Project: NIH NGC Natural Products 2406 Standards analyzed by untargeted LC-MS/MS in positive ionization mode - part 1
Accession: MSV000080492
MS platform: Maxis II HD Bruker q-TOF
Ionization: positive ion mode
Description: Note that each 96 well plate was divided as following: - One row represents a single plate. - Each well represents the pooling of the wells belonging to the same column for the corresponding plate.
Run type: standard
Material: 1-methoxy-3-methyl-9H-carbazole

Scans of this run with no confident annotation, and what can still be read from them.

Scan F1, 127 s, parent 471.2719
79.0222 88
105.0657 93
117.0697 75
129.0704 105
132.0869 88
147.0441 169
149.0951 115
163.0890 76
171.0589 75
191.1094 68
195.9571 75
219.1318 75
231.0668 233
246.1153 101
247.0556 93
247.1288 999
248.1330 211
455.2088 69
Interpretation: Best ion formula, uncertain: C26H40NaO6+. This spectrum alone may not be enough to confirm it.
Peak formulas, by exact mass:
  117.0697 = C9H9+
  129.0704 = C10H9+
  147.0441 = C9H7O2+
  231.0668 = C13H11O4+
  247.1288 = C13H20NaO3+

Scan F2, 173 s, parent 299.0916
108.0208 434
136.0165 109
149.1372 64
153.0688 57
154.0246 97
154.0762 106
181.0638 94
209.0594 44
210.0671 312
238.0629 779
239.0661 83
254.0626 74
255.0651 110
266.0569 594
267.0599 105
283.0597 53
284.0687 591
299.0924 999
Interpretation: [M+H]+ of C17H14O5; a weak lead is 5-hydroxy-6,7-dimethoxyflavone, COc1cc2oc(-c3ccccc3)cc(=O)c2c(O)c1OC or something close to it. Class: Flavonoids.
Ranked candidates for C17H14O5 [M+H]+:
  5-hydroxy-6,7-dimethoxyflavone, COc1cc2oc(-c3ccccc3)cc(=O)c2c(O)c1OC (0.32)
  none of these (0.68)
Peak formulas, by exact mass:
  153.0688 = C12H9+
  181.0638 = C13H9O+
  209.0594 = C14H9O2+ (C3H6O3 lost)
  255.0651 = C15H11O4+ (C2H4O lost)
  283.0597 = C16H11O5+ (CH4 lost)
  299.0924 = C17H15O5+ (precursor)

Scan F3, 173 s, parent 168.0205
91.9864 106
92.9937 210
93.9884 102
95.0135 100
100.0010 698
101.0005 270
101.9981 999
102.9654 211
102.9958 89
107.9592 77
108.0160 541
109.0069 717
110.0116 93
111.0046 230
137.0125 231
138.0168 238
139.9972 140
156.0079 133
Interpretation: Likely magnesium adduct ion: MgC5H8N2OS+.

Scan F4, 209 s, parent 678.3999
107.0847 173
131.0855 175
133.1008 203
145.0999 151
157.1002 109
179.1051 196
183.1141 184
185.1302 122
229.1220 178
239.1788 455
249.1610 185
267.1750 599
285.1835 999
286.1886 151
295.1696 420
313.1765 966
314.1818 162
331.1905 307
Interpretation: Best ion formula, uncertain: C40H56NO8+.
Ranked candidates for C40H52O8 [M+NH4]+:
  C=C1C(=O)C23CCC4C5(C)CCCC4(OC5=O)C2(C)CCC1(OC(=O)C1(O)CC24CCC5C6(C)CCCC5(OC6=O)C2(C)CCC1C4)C3 (0.20)
  none of these (0.80)
Peak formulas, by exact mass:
  107.0847 = C8H11+
  131.0855 = C10H11+
  133.1008 = C10H13+
  145.0999 = C11H13+
  157.1002 = C12H13+
  179.1051 = C11H15O2+
  229.1220 = C15H17O2+
  239.1788 = C18H23+
  249.1610 = C19H21+
  267.1750 = C19H23O+
  285.1835 = C19H25O2+
  295.1696 = C20H23O2+
  313.1765 = C20H25O3+
  331.1905 = C20H27O4+
